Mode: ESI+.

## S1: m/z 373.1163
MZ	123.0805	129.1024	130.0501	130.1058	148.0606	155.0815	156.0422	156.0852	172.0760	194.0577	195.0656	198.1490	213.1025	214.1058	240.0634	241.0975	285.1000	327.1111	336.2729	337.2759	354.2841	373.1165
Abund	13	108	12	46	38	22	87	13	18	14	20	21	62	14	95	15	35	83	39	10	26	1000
Precursor loses CH2O2 to 327.1111. By mass alone: 130.0501 C5H8NO3+, 129.1024 C6H13N2O+, 123.0805 C8H11O+. Ranked ion formulas (unconfirmed): C16H22ClN2O6+ 0.17. RT = 4.6 min

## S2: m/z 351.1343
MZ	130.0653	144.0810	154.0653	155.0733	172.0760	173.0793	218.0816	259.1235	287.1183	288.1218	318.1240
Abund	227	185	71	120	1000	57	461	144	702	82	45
Ion formula probably C20H19N2O4+. RT = 4.6 min.
Fragment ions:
- 130.0653: C9H8N+
- 144.0810: C10H10N+
- 154.0653: C11H8N+
- 155.0733: C11H9N+•
- 172.0760: C11H10NO+
- 218.0816: C12H12NO3+
- 259.1235: C18H15N2+
- 287.1183: C19H15N2O+

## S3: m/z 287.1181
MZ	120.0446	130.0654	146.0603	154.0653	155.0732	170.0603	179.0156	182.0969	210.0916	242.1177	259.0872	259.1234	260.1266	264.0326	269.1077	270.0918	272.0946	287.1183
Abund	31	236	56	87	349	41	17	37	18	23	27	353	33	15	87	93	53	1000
Ion C19H15N2O+, likely [M+H]+ of C19H14N2O; structure open. RT = 4.6 min.
Chance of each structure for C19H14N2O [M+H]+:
- O=C1Nc2ccccc2C1=C1CCc2[nH]c3ccccc3c21 (in silico), p=0.11
- O=C1c2ccccc2NC12C=Cc1[nH]c3ccccc3c1C2 (in silico), p=0.04
- O=C1c2ccccc2N2CC=CC12c1c[nH]c2ccccc12 (in silico), p=0.03
- other, p=0.82
Fragment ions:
- 120.0446: C7H6NO+
- 130.0654: C9H8N+
- 146.0603: C9H8NO+
- 154.0653: C11H8N+
- 155.0732: C11H9N+•
- 170.0603: C11H8NO+
- 182.0969: C13H12N+
- 210.0916: C14H12NO+
- 259.0872: C17H11N2O+
- 259.1234: C18H15N2+
- 269.1077: C19H13N2+
- 270.0918: C19H12NO+
- 272.0946: C18H12N2O+•
- 287.1183: C19H15N2O+ precursor

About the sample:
Source: Streptomyces sp.
MS platform: Q Exactive
Study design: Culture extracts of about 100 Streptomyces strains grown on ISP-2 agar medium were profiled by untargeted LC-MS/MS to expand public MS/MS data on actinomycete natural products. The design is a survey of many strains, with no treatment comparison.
This injection: time: 14 days; material: culture extract; medium: ISP-2 agar; method: C18 reversed phase, positive mode DDA, Q Exactive; extract: methanol
Data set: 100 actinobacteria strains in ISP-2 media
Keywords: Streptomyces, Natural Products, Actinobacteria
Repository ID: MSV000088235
